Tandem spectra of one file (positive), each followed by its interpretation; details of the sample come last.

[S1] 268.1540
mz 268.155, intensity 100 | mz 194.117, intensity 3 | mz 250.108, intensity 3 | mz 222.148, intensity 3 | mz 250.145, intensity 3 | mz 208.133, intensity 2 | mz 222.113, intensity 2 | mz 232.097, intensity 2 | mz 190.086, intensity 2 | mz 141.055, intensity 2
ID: Ion C14H22NO4+, likely [M+H]+ of C14H21NO4; structure open. RT 1.8 min.
Peak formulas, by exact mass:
  m/z 268.155 precursor
  m/z 222.148 C13H20NO2+ (CH2O2 lost)
  m/z 222.113 C12H16NO3+ (C2H6O lost)
  m/z 208.133 C12H18NO2+ (C2H4O2 lost)
  m/z 194.117 C11H16NO2+ (C3H6O2 lost)
  m/z 190.086 C11H12NO2+ (C3H10O2 lost)
  m/z 141.055 C7H9O3+
Chance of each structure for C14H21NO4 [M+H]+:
  0.31 3,5-diethoxycarbonyl-1,4-dihydrocollidine, CCOC(=O)C1=C(C)NC(C)=C(C(=O)OCC)C1C
  0.04 Aspersitin, CCC(C)C(=O)C1=C(N)C(C)(O)C(=O)C(C)=C1OC
  0.65 something else

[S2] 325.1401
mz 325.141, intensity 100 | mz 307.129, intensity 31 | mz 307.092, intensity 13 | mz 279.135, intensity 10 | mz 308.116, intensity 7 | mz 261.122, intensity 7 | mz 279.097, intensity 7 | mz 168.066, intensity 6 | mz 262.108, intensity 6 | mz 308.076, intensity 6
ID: Ion C15H21N2O6+, likely [M+H]+ of C15H20N2O6; structure open. A better scan would help confirm this. RT 1.8 min.
Peak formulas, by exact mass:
  m/z 325.141 precursor
  m/z 307.129 C15H19N2O5+ (H2O lost)
  m/z 279.135 C14H19N2O4+ (CH2O2 lost)
  m/z 279.097 C13H15N2O5+ (C2H6O lost)
  m/z 262.108 C14H16NO4+ (CH5NO2 lost)
  m/z 168.066 C8H10NO3+

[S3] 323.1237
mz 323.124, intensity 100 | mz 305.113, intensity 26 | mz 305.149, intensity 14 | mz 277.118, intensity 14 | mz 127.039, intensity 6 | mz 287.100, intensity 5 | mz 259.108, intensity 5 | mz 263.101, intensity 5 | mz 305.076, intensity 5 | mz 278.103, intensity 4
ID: Ion C15H19N2O6+, likely [M+H]+ of C15H18N2O6; structure open. RT 1.8 min.
Peak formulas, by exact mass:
  m/z 323.124 precursor
  m/z 305.113 C15H17N2O5+ (H2O lost)
  m/z 278.103 C14H16NO5+ (CH3NO lost)
  m/z 277.118 C14H17N2O4+ (CH2O2 lost)
  m/z 259.108 C14H15N2O3+ (CH2O2 + H2O lost)
  m/z 127.039 C6H7O3+

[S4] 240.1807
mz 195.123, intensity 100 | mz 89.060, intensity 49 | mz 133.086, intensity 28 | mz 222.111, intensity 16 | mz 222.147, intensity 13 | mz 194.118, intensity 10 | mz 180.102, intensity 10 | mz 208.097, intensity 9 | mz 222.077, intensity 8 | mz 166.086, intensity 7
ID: [M+NH4]+ of C10H22O5; best candidate, uncertain: 3,6,9,12-Tetraoxatetradecan-1-ol, CCOCCOCCOCCOCCO. RT 1.8 min.
Peak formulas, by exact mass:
  m/z 195.123 C8H19O5+ (C2H7N lost)
  m/z 89.060 C4H9O2+
Chance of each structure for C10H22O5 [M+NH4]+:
  0.58 3,6,9,12-Tetraoxatetradecan-1-ol, CCOCCOCCOCCOCCO
  0.42 something else

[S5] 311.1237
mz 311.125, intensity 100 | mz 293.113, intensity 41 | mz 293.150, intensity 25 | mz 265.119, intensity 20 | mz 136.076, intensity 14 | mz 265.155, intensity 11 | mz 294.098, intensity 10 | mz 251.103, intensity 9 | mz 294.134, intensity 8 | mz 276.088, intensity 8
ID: [M+H]+ of C14H18N2O6; a weak lead is NC(=O)CCC(NC(Cc1ccc(O)cc1)C(=O)O)C(=O)O or something close to it. Class: Carboxylic acids and derivatives. RT 1.8 min.
Peak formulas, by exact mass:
  m/z 311.125 precursor
  m/z 294.098 C14H16NO6+ (NH3 lost)
  m/z 293.113 C14H17N2O5+ (H2O lost)
  m/z 276.088 C14H14NO5+ (H2O + NH3 lost)
  m/z 265.119 C13H17N2O4+ (CH2O2 lost)
  m/z 251.103 C12H15N2O4+ (C2H4O2 lost)
  m/z 136.076 C8H10NO+
Chance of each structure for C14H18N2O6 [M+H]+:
  0.16 NC(=O)CCC(NC(Cc1ccc(O)cc1)C(=O)O)C(=O)O
  0.84 something else

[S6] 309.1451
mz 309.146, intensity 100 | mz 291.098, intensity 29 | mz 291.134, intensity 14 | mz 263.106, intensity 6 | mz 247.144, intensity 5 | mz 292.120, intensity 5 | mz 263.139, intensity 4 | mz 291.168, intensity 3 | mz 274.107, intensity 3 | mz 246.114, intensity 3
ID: Ion formula C15H21N2O5+; adduct and structure open. A better scan would help confirm this. RT 1.8 min.

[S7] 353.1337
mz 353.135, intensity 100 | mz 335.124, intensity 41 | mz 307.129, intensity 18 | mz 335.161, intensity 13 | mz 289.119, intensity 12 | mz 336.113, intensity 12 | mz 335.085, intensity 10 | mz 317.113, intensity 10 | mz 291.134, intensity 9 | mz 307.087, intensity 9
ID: Ion formula probably C16H21N2O7+. RT 1.8 min.
Peak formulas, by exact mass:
  m/z 353.135 precursor
  m/z 335.124 C16H19N2O6+ (H2O lost)
  m/z 317.113 C16H17N2O5+ (2 H2O lost)
  m/z 307.129 C15H19N2O5+ (CH2O2 lost)
  m/z 291.134 C15H19N2O4+ (CH2O3 lost)
  m/z 289.119 C15H17N2O4+ (CH2O2 + H2O lost)

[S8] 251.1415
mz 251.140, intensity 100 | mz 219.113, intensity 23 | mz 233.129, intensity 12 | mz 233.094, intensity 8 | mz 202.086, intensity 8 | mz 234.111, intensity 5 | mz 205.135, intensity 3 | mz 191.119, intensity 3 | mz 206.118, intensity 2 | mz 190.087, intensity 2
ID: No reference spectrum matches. No formula scored well. Neutral losses: CH2O2 to 205.135. RT 1.8 min.

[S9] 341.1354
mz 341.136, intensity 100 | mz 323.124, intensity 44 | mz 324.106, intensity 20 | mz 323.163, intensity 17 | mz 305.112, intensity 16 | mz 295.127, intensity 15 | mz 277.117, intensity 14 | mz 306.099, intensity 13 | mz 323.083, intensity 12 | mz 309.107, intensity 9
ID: Ion formula probably C15H21N2O7+. A better scan would help confirm this. RT 1.8 min.
Peak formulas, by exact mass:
  m/z 341.136 precursor
  m/z 323.124 C15H19N2O6+ (H2O lost)
  m/z 309.107 C14H17N2O6+ (CH4O lost)
  m/z 306.099 C15H16NO6+ (H2O + NH3 lost)
  m/z 305.112 C15H17N2O5+ (2 H2O lost)

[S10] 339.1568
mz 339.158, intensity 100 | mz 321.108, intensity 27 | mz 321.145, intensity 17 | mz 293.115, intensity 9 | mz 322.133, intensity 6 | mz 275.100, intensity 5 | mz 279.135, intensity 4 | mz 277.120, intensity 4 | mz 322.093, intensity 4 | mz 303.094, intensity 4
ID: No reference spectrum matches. No formula scored well. Neutral losses: H2O to 321.145, C2H6O to 293.115, C2H4O2 to 279.135. RT 1.8 min.

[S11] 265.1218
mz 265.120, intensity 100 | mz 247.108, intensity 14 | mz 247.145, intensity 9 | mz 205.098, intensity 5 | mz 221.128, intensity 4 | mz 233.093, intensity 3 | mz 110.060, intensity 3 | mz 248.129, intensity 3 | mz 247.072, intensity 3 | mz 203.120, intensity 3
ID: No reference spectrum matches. No formula scored well. RT 1.8 min.

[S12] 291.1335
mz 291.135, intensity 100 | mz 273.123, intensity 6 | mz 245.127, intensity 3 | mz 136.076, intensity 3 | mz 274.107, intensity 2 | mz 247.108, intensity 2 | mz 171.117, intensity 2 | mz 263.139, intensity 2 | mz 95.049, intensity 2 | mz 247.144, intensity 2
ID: Ion formula probably C15H19N2O4+. RT 1.8 min.
Peak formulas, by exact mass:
  m/z 291.135 precursor
  m/z 274.107 C15H16NO4+ (NH3 lost)
  m/z 273.123 C15H17N2O3+ (H2O lost)
  m/z 263.139 C14H19N2O3+ (CO lost)
  m/z 247.144 C14H19N2O2+ (CO2 lost)
  m/z 247.108 C13H15N2O3+ (C2H4O lost)
  m/z 171.117 C13H15+
  m/z 136.076 C8H10NO+
  m/z 95.049 C6H7O+

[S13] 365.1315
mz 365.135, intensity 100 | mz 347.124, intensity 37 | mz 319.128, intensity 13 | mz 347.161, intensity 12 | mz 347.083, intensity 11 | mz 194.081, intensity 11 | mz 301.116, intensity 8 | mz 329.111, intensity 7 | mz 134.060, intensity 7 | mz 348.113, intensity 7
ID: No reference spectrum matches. No formula scored well. Neutral losses: 2 H2O to 329.111, CH2O2 + H2O to 301.116. RT 1.8 min.

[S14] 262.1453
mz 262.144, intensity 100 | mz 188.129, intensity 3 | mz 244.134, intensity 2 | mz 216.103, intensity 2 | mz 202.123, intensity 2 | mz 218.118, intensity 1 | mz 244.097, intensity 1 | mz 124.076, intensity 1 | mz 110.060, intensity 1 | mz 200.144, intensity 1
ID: Ion formula C15H20NO3+; adduct and structure open. A better scan would help confirm this. RT 1.8 min.
Peak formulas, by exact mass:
  m/z 262.144 precursor
  m/z 244.134 C15H18NO2+ (H2O lost)
  m/z 218.118 C13H16NO2+ (C2H4O lost)
  m/z 216.103 C13H14NO2+ (C2H6O lost)
  m/z 202.123 C13H16NO+ (C2H4O2 lost)
  m/z 200.144 C14H18N+ (CH2O3 lost)
  m/z 124.076 C7H10NO+
  m/z 110.060 C6H8NO+

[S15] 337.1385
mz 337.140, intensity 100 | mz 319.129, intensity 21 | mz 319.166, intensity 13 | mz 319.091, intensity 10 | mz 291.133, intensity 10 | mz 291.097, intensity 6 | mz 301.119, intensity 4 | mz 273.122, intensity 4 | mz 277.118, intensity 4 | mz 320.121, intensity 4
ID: Ion formula C16H21N2O6+; adduct and structure open. A better scan would help confirm this. RT 1.9 min.
Peak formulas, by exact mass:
  m/z 337.140 precursor
  m/z 319.129 C16H19N2O5+ (H2O lost)
  m/z 301.119 C16H17N2O4+ (2 H2O lost)
  m/z 291.133 C15H19N2O4+ (CH2O2 lost)
  m/z 291.097 C14H15N2O5+ (C2H6O lost)
  m/z 277.118 C14H17N2O4+ (C2H4O2 lost)
  m/z 273.122 C12H19NO6+•

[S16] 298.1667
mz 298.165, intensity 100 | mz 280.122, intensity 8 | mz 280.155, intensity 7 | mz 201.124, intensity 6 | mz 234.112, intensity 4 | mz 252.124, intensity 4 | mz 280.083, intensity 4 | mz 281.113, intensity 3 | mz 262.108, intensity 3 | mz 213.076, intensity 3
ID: Ion formula probably C15H24NO5+. A better scan would help confirm this. RT 1.9 min.
Peak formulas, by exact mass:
  m/z 298.165 precursor
  m/z 280.155 C15H22NO4+ (H2O lost)
  m/z 252.124 C13H18NO4+ (C2H6O lost)
  m/z 234.112 C13H16NO3+ (C2H8O2 lost)
  m/z 213.076 C10H13O5+ (C5H11N lost)

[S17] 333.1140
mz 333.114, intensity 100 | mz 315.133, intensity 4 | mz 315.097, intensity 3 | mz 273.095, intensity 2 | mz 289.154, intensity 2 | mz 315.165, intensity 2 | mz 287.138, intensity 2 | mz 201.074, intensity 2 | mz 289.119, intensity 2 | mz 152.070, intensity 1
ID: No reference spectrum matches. No formula scored well. RT 1.9 min.

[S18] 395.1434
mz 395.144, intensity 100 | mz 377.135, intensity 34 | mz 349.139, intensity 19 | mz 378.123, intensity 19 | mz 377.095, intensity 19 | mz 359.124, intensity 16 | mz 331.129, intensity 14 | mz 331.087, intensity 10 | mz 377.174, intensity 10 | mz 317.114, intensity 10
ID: Ion formula probably C18H23N2O8+. A better scan would help confirm this. RT 1.9 min.
Peak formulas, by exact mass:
  m/z 395.144 precursor
  m/z 377.135 C18H21N2O7+ (H2O lost)
  m/z 359.124 C18H19N2O6+ (2 H2O lost)
  m/z 349.139 C17H21N2O6+ (CH2O2 lost)
  m/z 331.129 C17H19N2O5+ (CH2O2 + H2O lost)
  m/z 317.114 C16H17N2O5+ (C2H6O3 lost)

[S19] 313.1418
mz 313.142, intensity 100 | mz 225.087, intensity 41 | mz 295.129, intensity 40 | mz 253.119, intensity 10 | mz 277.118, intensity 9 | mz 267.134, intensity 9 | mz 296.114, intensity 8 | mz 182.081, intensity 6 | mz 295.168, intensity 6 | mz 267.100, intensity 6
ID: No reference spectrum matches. No formula scored well. Neutral losses: NH3 to 296.114, C2H6O to 267.100. RT 1.9 min.

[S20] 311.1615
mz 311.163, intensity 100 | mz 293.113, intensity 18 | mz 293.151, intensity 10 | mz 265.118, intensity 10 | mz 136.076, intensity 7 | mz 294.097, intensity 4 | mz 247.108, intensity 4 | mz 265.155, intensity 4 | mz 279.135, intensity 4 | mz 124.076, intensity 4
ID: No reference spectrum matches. No formula scored well. Neutral losses: H2O to 293.151, CH4O to 279.135, CH2O2 to 265.155. By mass alone: 136.076 C8H10NO+, 124.076 C7H10NO+. Commonly read as 136.076 (tyrosine immonium), though other structures fit. RT 1.9 min.

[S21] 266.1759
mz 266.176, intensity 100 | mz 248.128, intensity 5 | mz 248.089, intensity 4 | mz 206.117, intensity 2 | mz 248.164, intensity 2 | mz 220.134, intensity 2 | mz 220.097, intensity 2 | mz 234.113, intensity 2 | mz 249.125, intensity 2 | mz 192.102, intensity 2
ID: Ion formula probably C15H24NO3+. RT 1.9 min.
Peak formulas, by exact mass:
  m/z 266.176 precursor
  m/z 248.164 C15H22NO2+ (H2O lost)
  m/z 220.134 C13H18NO2+ (C2H6O lost)
  m/z 206.117 C12H16NO2+ (C3H8O lost)
  m/z 192.102 C11H14NO2+ (C4H10O lost)

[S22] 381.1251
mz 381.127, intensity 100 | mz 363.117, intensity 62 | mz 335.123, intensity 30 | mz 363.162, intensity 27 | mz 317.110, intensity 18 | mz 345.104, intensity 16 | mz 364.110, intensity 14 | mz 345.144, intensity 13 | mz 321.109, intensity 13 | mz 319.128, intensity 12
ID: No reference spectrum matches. No formula scored well. Neutral losses: 2 H2O to 345.104, CH2O2 + H2O to 317.110. RT 1.9 min.

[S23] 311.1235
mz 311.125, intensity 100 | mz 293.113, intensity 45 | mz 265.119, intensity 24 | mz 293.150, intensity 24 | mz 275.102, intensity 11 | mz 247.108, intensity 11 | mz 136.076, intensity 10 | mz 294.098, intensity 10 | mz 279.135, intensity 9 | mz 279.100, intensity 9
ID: Ion C14H19N2O6+, likely [M+H]+ of C14H18N2O6; structure open. RT 1.9 min.
Peak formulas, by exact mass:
  m/z 311.125 precursor
  m/z 294.098 C14H16NO6+ (NH3 lost)
  m/z 293.113 C14H17N2O5+ (H2O lost)
  m/z 275.102 C14H15N2O4+ (2 H2O lost)
  m/z 265.119 C13H17N2O4+ (CH2O2 lost)
  m/z 247.108 C13H15N2O3+ (CH2O2 + H2O lost)
  m/z 136.076 C8H10NO+

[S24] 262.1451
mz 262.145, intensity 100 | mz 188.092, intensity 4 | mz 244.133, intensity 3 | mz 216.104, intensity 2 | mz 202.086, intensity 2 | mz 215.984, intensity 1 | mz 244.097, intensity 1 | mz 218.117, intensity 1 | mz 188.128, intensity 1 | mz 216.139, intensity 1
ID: Ion formula C15H20NO3+; adduct and structure open. A better scan would help confirm this. RT 1.9 min.
Peak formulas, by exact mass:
  m/z 262.145 precursor
  m/z 244.133 C15H18NO2+ (H2O lost)
  m/z 218.117 C13H16NO2+ (C2H4O lost)
  m/z 216.139 C14H18NO+ (CH2O2 lost)
  m/z 202.086 C12H12NO2+ (C3H8O lost)

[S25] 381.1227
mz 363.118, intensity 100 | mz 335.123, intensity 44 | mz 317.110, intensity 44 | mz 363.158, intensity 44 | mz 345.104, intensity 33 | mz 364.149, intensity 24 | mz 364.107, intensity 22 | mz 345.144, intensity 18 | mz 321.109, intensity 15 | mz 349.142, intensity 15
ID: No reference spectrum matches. No formula scored well. RT 1.9 min.

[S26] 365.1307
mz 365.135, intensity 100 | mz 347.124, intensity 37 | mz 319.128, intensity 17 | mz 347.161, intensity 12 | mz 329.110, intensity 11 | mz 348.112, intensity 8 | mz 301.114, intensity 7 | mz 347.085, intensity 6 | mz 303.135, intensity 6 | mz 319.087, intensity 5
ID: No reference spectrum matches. No formula scored well. Neutral losses: 2 H2O to 329.110, CH2O2 + H2O to 301.114. RT 1.9 min.

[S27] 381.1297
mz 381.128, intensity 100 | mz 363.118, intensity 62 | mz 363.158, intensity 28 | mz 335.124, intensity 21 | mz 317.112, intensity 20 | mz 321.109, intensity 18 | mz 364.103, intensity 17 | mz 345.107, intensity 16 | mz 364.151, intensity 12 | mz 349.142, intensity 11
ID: Likely metal adduct ion. RT 1.9 min.

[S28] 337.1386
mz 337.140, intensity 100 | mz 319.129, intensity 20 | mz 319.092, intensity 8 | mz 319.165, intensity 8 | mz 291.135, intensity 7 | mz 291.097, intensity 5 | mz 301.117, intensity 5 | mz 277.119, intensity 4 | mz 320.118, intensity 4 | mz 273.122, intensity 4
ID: Ion formula probably C16H21N2O6+. RT 1.9 min.
Peak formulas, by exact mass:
  m/z 337.140 precursor
  m/z 319.129 C16H19N2O5+ (H2O lost)
  m/z 301.117 C16H17N2O4+ (2 H2O lost)
  m/z 291.135 C15H19N2O4+ (CH2O2 lost)
  m/z 291.097 C14H15N2O5+ (C2H6O lost)
  m/z 277.119 C14H17N2O4+ (C2H4O2 lost)
  m/z 273.122 C12H19NO6+•

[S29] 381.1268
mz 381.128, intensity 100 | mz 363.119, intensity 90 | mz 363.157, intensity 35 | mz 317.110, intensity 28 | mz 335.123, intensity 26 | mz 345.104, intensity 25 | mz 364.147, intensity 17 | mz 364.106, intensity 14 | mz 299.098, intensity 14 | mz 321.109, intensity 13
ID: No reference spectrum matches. No formula scored well. Neutral losses: 2 H2O to 345.104, CH2O2 + H2O to 317.110. RT 2.0 min.

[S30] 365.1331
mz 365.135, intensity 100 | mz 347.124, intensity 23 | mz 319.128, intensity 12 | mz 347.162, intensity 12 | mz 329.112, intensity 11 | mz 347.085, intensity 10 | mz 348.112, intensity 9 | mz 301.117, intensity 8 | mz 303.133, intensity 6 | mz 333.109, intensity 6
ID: Ion formula probably C17H21N2O7+. RT 2.0 min.
Peak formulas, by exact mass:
  m/z 365.135 precursor
  m/z 347.124 C17H19N2O6+ (H2O lost)
  m/z 333.109 C16H17N2O6+ (CH4O lost)
  m/z 319.128 C16H19N2O5+ (CH2O2 lost)
  m/z 303.133 C16H19N2O4+ (CH2O3 lost)
  m/z 301.117 C13H19NO7+•

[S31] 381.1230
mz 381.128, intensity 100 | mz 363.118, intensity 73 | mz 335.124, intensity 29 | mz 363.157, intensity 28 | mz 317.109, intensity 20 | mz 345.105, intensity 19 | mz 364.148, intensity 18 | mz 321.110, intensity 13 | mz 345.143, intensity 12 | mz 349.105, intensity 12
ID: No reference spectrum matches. No formula scored well. RT 2.0 min.

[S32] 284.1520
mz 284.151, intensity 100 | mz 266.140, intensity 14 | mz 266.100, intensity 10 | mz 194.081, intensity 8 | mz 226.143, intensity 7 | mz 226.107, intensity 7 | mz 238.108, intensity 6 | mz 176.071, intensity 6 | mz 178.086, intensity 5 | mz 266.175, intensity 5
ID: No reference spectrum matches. No formula scored well. RT 2.0 min.

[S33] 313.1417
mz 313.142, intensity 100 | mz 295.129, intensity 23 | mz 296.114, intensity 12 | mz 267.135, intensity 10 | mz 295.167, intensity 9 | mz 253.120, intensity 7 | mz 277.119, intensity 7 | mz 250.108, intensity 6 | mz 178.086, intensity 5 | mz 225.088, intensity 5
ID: Ion formula probably C17H22NaO4+. This ion alone may not settle the call. RT 2.0 min.

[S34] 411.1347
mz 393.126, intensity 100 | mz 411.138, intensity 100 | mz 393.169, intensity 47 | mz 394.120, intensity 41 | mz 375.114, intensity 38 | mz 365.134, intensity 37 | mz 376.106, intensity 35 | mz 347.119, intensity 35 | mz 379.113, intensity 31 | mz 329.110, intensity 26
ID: Ion formula probably C22H20FN2O5+. RT 2.0 min.
Peak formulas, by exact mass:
  m/z 411.138 precursor
  m/z 393.126 C22H18FN2O4+ (H2O lost)
  m/z 375.114 C22H16FN2O3+ (2 H2O lost)
  m/z 347.119 C21H16FN2O2+ (CH2O2 + H2O lost)
  m/z 329.110 C21H14FN2O+ (CH6O4 lost)
Chance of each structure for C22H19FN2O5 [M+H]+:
  0.13 CCn1cc(C(=O)O)c(=O)c2cc(F)c(N3Cc4ccc(C(=O)OC)cc4C3)cc21
  0.03 COc1cccc(C2CC(=O)Nc3c(C(=O)O)cn(-c4cccc(F)c4)c32)c1OC
  0.84 something else

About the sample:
Source given for the study: environmental samples
Instrument: Q Exactive
Method: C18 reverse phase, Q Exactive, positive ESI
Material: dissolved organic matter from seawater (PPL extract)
Extract: solid phase extraction (PPL), methanol
Setting: Station M
Study: Lab ETNP 2017 and 2018
